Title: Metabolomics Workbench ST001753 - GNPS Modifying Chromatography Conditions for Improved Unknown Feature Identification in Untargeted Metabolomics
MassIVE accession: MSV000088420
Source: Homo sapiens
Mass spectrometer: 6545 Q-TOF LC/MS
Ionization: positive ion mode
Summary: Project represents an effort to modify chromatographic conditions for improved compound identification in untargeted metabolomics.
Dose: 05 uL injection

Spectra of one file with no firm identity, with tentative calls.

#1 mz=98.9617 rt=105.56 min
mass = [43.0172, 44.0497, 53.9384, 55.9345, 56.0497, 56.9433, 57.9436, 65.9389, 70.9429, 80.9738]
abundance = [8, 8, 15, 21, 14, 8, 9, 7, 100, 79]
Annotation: Likely inorganic or metal-containing ion. Estimated probability 0.80.

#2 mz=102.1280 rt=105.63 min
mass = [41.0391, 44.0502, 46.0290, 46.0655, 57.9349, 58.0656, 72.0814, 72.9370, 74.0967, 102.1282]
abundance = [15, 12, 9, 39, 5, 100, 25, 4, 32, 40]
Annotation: [M+H]+ of C6H15N, probably Triethylamine, CCN(CC)CC. Estimated probability 0.80.
Assigned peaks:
- 41.0391: C3H5+ loss of C3H11N
- 44.0502: C2H6N+ loss of C4H10
- 46.0655: C2H8N+ loss of C4H8
- 58.0656: C3H8N+ loss of C3H8
- 72.0814: C4H10N+ loss of C2H6
- 74.0967: C4H12N+ loss of C2H4
- 102.1282: C6H16N+ (precursor)
Ranked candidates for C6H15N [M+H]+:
- Triethylamine, CCN(CC)CC 0.80
- none of these 0.20

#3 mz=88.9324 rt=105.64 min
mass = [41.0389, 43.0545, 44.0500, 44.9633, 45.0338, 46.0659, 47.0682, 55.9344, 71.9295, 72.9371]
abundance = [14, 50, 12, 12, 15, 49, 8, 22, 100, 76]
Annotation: Reads as iron adduct ion (FeHO2+). Estimated probability 0.97.

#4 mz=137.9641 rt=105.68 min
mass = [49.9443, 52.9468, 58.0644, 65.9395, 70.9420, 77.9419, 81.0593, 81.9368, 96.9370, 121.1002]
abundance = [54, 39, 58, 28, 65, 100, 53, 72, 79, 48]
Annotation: Likely inorganic or metal-containing ion. Estimated probability 0.65.

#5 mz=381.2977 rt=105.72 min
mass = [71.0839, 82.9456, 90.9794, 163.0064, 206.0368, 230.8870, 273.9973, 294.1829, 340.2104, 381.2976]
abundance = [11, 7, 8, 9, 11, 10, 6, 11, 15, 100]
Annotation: Ion formula probably C21H42NaO4+. The call may need more than this one scan.

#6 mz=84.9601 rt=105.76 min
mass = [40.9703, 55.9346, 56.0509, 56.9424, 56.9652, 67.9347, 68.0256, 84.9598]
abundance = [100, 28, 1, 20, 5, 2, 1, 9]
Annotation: Likely inorganic or metal-containing ion. Estimated probability 0.80.

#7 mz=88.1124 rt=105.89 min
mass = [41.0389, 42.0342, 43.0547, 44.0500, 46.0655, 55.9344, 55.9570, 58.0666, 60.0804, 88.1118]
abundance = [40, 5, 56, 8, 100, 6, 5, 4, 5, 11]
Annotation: Likely formula C5H13N ([M+H]+, ion C5H14N+). Estimated probability 0.89.
Assigned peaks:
- 41.0389: C3H5+ loss of C2H9N
- 43.0547: C3H7+ loss of C2H7N
- 44.0500: C2H6N+ loss of C3H8
- 46.0655: C2H8N+ loss of C3H6
- 60.0804: C3H10N+ loss of C2H4
- 88.1118: C5H14N+ (precursor)
Ranked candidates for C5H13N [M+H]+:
- N-ethylpropan-1-amine, CCCNCC 0.16
- N,N-dimethylpropan-1-amine, CCCN(C)C 0.08
- N-ethylpropan-2-amine, CCNC(C)C 0.04
- methanidyl-methyl-propan-2-ylazanium, [CH2-][NH+](C)C(C)C 0.03
- none of these 0.69

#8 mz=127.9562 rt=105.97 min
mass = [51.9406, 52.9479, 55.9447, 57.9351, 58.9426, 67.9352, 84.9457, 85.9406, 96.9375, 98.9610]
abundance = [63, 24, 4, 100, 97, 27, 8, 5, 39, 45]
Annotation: Likely inorganic or metal-containing ion. Estimated probability 0.80.

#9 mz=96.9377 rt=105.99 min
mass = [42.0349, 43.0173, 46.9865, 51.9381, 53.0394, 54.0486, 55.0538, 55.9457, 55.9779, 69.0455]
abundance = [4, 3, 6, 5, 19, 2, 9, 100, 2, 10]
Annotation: Likely inorganic or metal-containing ion. Estimated probability 0.80.

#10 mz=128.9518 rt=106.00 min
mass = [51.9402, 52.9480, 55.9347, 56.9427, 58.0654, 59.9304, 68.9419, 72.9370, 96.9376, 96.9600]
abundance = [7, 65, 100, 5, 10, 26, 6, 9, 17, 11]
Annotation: Likely inorganic or metal-containing ion. Estimated probability 0.80.

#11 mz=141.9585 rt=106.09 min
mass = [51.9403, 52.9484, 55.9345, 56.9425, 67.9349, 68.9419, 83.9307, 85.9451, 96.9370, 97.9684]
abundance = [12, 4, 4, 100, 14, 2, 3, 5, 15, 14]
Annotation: Likely inorganic or metal-containing ion. Estimated probability 0.80.

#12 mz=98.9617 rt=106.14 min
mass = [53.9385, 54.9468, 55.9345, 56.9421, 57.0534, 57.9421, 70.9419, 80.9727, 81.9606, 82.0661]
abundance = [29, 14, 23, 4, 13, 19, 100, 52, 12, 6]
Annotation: Likely inorganic or metal-containing ion. Estimated probability 0.80.

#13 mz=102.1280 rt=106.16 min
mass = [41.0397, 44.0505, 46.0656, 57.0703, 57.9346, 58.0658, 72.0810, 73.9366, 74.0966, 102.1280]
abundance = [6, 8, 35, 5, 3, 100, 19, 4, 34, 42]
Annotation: [M+H]+ of C6H15N, probably Triethylamine, CCN(CC)CC. Estimated probability 0.80.
Assigned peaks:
- 46.0656: C2H8N+ loss of C4H8
- 57.0703: C4H9+ loss of C2H7N
- 58.0658: C3H8N+ loss of C3H8
- 72.0810: C4H10N+ loss of C2H6
- 74.0966: C4H12N+ loss of C2H4
- 102.1280: C6H16N+ (precursor)
Ranked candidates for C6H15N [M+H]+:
- Triethylamine, CCN(CC)CC 0.80
- none of these 0.20

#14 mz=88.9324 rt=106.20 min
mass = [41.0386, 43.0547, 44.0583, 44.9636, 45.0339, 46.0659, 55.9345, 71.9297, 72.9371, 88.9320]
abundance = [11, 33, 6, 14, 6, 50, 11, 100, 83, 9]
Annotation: Reads as iron adduct ion (FeHO2+). Estimated probability 0.97.

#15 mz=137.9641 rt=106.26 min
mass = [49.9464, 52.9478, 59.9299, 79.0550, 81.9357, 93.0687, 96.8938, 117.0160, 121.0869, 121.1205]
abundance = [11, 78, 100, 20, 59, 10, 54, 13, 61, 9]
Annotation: Likely inorganic or metal-containing ion. Estimated probability 0.80.
